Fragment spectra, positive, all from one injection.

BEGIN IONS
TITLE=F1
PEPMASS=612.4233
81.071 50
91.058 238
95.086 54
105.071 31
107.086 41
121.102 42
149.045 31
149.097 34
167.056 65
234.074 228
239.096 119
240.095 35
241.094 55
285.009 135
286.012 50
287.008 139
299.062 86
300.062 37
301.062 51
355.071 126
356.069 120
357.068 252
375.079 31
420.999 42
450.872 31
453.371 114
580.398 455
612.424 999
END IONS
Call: Precursor loses CH4O to 580.398. By mass alone: 149.097 C10H13O+, 149.045 C5H9O5+, 121.102 C9H13+, 107.086 C8H11+, 105.071 C8H9+, 95.086 C7H11+. Formula: undetermined. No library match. tR 11.5 min.

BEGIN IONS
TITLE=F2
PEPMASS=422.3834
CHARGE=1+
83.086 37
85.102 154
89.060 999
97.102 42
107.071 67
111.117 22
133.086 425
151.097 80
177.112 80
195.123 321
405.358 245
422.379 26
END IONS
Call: Tentatively 2-[2-[2-(2-pentadecoxyethoxy)ethoxy]ethoxy]ethanol, CCCCCCCCCCCCCCCOCCOCCOCCOCCO or a related isomer (C23H48O5, [M+NH4]+). Likely class: Organooxygen compounds. (p = 0.52). tR 11.6 min.
Structure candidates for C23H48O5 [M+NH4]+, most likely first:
  2-[2-[2-(2-pentadecoxyethoxy)ethoxy]ethoxy]ethanol, CCCCCCCCCCCCCCCOCCOCCOCCOCCO, p=0.52
  none of these, p=0.48
Peak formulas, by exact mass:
  405.358 = C23H49O5+ loss of NH3
  195.123 = C8H19O5+
  151.097 = C6H15O4+
  107.071 = C4H11O3+
  97.102 = C7H13+
  85.102 = C6H13+

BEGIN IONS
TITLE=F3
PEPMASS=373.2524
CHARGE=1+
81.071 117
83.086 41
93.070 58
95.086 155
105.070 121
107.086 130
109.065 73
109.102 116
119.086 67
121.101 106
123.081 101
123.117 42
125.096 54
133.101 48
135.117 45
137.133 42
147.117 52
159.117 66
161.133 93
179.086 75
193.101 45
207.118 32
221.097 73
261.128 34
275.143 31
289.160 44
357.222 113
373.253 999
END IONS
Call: Ranked ion formulas (unconfirmed): C27H33O+, score 0.89. If C27H33O+: fragments: 357.222 C26H29O+, 289.160 C21H21O+, 275.143 C20H19O+, 261.128 C19H17O+, 221.097 C16H13O+, 207.118 C16H15+, 193.101 C15H13+, 179.086 C14H11+, 161.133 C12H17+, 159.117 C12H15+, 147.117 C11H15+, 137.133 C10H17+, 135.117 C10H15+, 133.101 C10H13+, 125.096 C8H13O+, 123.117 C9H15+, 123.081 C8H11O+, 121.101 C9H13+, 119.086 C9H11+, 109.102 C8H13+, 109.065 C7H9O+, 107.086 C8H11+, 105.070 C8H9+, 95.086 C7H11+, 93.070 C7H9+, 83.086 C6H11+, 81.071 C6H9+. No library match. tR 11.7 min.

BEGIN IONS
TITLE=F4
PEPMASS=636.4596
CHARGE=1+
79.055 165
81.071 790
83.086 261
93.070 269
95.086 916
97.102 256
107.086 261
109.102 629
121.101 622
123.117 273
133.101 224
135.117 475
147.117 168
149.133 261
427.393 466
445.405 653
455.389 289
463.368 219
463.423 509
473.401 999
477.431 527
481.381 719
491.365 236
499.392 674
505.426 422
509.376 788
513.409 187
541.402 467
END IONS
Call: By mass alone: 149.133 C11H17+, 147.117 C11H15+, 135.117 C10H15+, 133.101 C10H13+, 123.117 C9H15+, 121.101 C9H13+, 109.102 C8H13+, 107.086 C8H11+, 97.102 C7H13+, 95.086 C7H11+, 93.070 C7H9+, 83.086 C6H11+, 81.071 C6H9+, 79.055 C6H7+. Formula: undetermined. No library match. tR 11.8 min.

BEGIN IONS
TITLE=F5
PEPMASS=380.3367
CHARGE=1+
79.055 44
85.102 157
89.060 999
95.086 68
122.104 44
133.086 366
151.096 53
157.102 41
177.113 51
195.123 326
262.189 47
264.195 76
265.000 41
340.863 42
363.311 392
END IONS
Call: Likely 3,6,9,12-Tetraoxatetracosan-1-ol, CCCCCCCCCCCCOCCOCCOCCOCCO or a close isomer (C20H42O5, [M+NH4]+). Likely class: Organooxygen compounds. (p = 0.81). tR 11.4 min.
Structure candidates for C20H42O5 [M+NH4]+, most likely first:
  3,6,9,12-Tetraoxatetracosan-1-ol, CCCCCCCCCCCCOCCOCCOCCOCCO, p=0.81
  2-[2-[2-[2-(3-methylundecoxy)ethoxy]ethoxy]ethoxy]ethanol, CCCCCCCCC(C)CCOCCOCCOCCOCCO, p=0.06
  none of these, p=0.13
Peak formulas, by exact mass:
  363.311 = C20H43O5+ loss of NH3
  195.123 = C8H19O5+
  151.096 = C6H15O4+
  95.086 = C7H11+
  85.102 = C6H13+
  79.055 = C6H7+

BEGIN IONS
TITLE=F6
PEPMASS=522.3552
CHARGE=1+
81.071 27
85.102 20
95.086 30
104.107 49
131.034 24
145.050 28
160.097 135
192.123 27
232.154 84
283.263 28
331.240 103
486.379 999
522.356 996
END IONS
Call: Precursor loses HCl to 486.379. By mass alone: 160.097 C7H14NO3+. Formula: undetermined. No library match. tR 11.5 min.

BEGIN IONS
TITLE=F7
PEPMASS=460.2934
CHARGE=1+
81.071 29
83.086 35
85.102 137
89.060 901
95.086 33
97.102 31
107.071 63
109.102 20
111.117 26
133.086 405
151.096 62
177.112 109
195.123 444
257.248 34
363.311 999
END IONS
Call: Likely CCCCCCCCCCCCOCCOCCOCCOCCOS(=O)(=O)O or a close isomer (C20H42O8S, [M+NH4]+). Likely class: Organic sulfuric acids and derivatives. (p = 0.75). tR 11.4 min.
Structure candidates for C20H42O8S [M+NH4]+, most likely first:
  CCCCCCCCCCCCOCCOCCOCCOCCOS(=O)(=O)O, p=0.75
  none of these, p=0.25
Peak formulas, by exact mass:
  363.311 = C20H43O5+ loss of H3NO3S
  195.123 = C8H19O5+
  177.112 = C8H17O4+
  151.096 = C6H15O4+
  133.086 = C6H13O3+
  107.071 = C4H11O3+
  89.060 = C4H9O2+
  85.102 = C6H13+

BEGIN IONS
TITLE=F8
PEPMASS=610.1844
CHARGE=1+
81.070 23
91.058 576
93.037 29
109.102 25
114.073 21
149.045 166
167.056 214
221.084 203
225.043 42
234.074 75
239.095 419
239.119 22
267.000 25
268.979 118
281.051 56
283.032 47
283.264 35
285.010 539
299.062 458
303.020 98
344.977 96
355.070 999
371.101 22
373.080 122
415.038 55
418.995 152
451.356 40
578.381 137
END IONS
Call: Likely siloxane background ion. (p = 0.95). tR 11.5 min.

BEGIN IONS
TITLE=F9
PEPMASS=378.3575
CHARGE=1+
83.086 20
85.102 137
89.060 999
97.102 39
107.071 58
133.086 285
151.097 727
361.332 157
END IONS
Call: Tentatively 2-[2-(2-pentadecoxyethoxy)ethoxy]ethanol, CCCCCCCCCCCCCCCOCCOCCOCCO or a related isomer (C21H44O4, [M+NH4]+). Likely class: Organooxygen compounds. (p = 0.66). tR 11.6 min.
Structure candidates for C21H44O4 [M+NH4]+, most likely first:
  2-[2-(2-pentadecoxyethoxy)ethoxy]ethanol, CCCCCCCCCCCCCCCOCCOCCOCCO, p=0.66
  none of these, p=0.34
Peak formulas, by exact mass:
  361.332 = C21H45O4+ loss of NH3
  151.097 = C6H15O4+
  107.071 = C4H11O3+
  85.102 = C6H13+

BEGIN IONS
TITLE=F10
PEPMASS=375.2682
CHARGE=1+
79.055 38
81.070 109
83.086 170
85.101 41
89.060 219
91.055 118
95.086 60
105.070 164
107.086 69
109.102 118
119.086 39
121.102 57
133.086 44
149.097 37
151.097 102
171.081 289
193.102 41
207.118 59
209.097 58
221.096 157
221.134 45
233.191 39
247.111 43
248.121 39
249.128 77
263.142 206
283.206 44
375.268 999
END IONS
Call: Tentative composition C27H35O+. This scan alone may not settle the call. (p = 0.75). tR 11.9 min.
Peak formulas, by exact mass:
  375.268 = precursor
  283.206 = C20H27O+ loss of C7H8
  249.128 = C18H17O+
  248.121 = C18H16O+•
  233.191 = C16H25O+
  221.134 = C17H17+
  221.096 = C16H13O+
  209.097 = C15H13O+
  207.118 = C16H15+
  193.102 = C15H13+
  171.081 = C12H11O+
  149.097 = C10H13O+
  121.102 = C9H13+
  119.086 = C9H11+
  109.102 = C8H13+
  107.086 = C8H11+
  105.070 = C8H9+
  95.086 = C7H11+
  91.055 = C7H7+
  85.101 = C6H13+
  83.086 = C6H11+
  81.070 = C6H9+
  79.055 = C6H7+

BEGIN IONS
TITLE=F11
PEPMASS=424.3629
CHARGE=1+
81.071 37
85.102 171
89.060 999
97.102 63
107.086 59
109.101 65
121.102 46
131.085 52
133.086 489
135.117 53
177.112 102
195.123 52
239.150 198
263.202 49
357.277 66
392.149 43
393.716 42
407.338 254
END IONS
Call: Likely Laureth-5, CCCCCCCCCCCCOCCOCCOCCOCCOCCO or a close isomer (C22H46O6, [M+NH4]+). Likely class: Organooxygen compounds. (p = 0.79). tR 11.5 min.
Structure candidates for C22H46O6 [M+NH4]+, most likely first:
  Laureth-5, CCCCCCCCCCCCOCCOCCOCCOCCOCCO, p=0.79
  none of these, p=0.21
Peak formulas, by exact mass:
  407.338 = C22H47O6+ loss of NH3
  239.150 = C10H23O6+
  195.123 = C8H19O5+
  135.117 = C10H15+
  131.085 = C10H11+
  121.102 = C9H13+
  109.101 = C8H13+
  107.086 = C8H11+
  97.102 = C7H13+
  85.102 = C6H13+

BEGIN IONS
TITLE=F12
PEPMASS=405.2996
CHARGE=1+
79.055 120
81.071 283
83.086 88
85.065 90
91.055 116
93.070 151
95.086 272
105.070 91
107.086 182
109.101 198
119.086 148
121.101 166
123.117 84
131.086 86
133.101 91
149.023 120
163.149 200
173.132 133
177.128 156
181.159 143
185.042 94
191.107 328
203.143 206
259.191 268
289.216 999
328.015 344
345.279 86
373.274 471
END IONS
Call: Likely formula C25H40O4 ([M+H]+, ion C25H41O4+). (p = 0.87). tR 11.8 min.
Peak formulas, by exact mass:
  373.274 = C24H37O3+ loss of CH4O
  345.279 = C23H37O2+ loss of C2H4O2
  289.216 = C19H29O2+
  259.191 = C14H27O4+
  203.143 = C14H19O+
  191.107 = C12H15O2+
  181.159 = C12H21O+
  177.128 = C12H17O+
  173.132 = C13H17+
  163.149 = C12H19+
  149.023 = C8H5O3+
  133.101 = C10H13+
  131.086 = C10H11+
  123.117 = C9H15+
  121.101 = C9H13+
  119.086 = C9H11+
  109.101 = C8H13+
  107.086 = C8H11+
  105.070 = C8H9+
  95.086 = C7H11+
  93.070 = C7H9+
  91.055 = C7H7+
  85.065 = C5H9O+
  83.086 = C6H11+
  81.071 = C6H9+
  79.055 = C6H7+

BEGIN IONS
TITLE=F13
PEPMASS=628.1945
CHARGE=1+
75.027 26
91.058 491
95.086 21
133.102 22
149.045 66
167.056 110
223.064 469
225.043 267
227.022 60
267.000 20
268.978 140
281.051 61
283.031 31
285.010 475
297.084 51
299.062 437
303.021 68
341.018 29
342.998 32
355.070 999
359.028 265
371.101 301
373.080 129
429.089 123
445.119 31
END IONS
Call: Likely siloxane background ion. (p = 0.95). tR 11.5 min.

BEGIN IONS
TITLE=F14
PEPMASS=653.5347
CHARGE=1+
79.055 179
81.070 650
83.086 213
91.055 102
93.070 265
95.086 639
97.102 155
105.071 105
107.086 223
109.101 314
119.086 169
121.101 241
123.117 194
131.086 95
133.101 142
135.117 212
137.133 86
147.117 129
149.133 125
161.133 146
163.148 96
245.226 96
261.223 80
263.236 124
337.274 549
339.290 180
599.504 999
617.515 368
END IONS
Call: Tentative composition C39H73O7+. tR 11.9 min.
Peak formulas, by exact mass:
  617.515 = C39H69O5+ loss of 2 H2O
  599.504 = C39H67O4+ loss of 3 H2O
  339.290 = C21H39O3+
  337.274 = C21H37O3+
  261.223 = C18H29O+
  245.226 = C18H29+
  163.148 = C12H19+
  161.133 = C12H17+
  149.133 = C11H17+
  147.117 = C11H15+
  137.133 = C10H17+
  135.117 = C10H15+
  133.101 = C10H13+
  131.086 = C10H11+
  123.117 = C9H15+
  121.101 = C9H13+
  119.086 = C9H11+
  109.101 = C8H13+
  107.086 = C8H11+
  105.071 = C8H9+
  97.102 = C7H13+
  95.086 = C7H11+
  93.070 = C7H9+
  91.055 = C7H7+
  83.086 = C6H11+
  81.070 = C6H9+
  79.055 = C6H7+

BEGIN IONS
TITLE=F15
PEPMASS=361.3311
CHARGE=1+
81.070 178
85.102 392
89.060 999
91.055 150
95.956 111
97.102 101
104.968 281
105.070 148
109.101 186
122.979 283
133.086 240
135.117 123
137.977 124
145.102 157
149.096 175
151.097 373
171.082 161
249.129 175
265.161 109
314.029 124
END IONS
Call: Tentatively 2-[2-(2-pentadecoxyethoxy)ethoxy]ethanol, CCCCCCCCCCCCCCCOCCOCCOCCO or a related isomer (C21H44O4, [M+H]+). (p = 0.58). tR 11.6 min.
Structure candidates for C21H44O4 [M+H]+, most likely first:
  2-[2-(2-pentadecoxyethoxy)ethoxy]ethanol, CCCCCCCCCCCCCCCOCCOCCOCCO, p=0.58
  none of these, p=0.42
Peak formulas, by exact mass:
  151.097 = C6H15O4+
  135.117 = C10H15+
  109.101 = C8H13+
  105.070 = C8H9+
  97.102 = C7H13+
  91.055 = C7H7+
  85.102 = C6H13+
  81.070 = C6H9+

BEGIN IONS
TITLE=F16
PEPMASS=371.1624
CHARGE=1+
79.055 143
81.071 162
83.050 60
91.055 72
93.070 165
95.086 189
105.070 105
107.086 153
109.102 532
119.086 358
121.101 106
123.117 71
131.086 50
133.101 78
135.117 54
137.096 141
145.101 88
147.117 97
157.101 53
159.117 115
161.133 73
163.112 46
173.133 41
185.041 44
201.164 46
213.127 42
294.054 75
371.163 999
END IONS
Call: Likely siloxane background ion. This scan alone may not settle the call. (p = 0.93). tR 11.7 min.

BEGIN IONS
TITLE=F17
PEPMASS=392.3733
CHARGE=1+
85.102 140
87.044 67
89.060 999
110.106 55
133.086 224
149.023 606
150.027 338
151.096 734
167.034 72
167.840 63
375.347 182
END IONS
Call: Likely 2-[2-(2-hexadecoxyethoxy)ethoxy]ethanol, CCCCCCCCCCCCCCCCOCCOCCOCCO or a close isomer (C22H46O4, [M+NH4]+). (p = 0.72). tR 11.9 min.
Structure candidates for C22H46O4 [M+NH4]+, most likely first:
  2-[2-(2-hexadecoxyethoxy)ethoxy]ethanol, CCCCCCCCCCCCCCCCOCCOCCOCCO, p=0.72
  none of these, p=0.28
Peak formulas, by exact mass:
  375.347 = C22H47O4+ loss of NH3
  151.096 = C6H15O4+
  87.044 = C4H7O2+
  85.102 = C6H13+

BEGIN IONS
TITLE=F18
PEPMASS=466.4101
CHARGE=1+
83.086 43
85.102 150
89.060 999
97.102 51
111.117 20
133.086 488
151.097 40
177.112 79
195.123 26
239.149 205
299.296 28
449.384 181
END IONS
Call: Tentatively CCCCCCCCCCCCCCCOCCOCCOCCOCCOCCO or a related isomer (C25H52O6, [M+NH4]+). (p = 0.54). tR 11.5 min.
Structure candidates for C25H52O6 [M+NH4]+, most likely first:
  CCCCCCCCCCCCCCCOCCOCCOCCOCCOCCO, p=0.54
  none of these, p=0.46
Peak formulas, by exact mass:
  449.384 = C25H53O6+ loss of NH3
  239.149 = C10H23O6+
  151.097 = C6H15O4+
  97.102 = C7H13+
  85.102 = C6H13+
  83.086 = C6H11+

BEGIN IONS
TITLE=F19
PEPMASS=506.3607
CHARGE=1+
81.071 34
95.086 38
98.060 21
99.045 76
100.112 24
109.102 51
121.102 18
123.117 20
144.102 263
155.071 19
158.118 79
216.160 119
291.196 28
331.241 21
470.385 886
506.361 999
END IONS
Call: Tentative composition C26H53NO6P+. This spectrum alone may not be enough to confirm it. tR 11.6 min.

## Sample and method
Source given for the study: environmental samples
MS platform: Q Exactive
Preparation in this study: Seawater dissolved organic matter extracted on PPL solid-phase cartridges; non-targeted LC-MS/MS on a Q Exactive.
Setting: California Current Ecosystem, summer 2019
Extract: PPL solid-phase extraction
Material: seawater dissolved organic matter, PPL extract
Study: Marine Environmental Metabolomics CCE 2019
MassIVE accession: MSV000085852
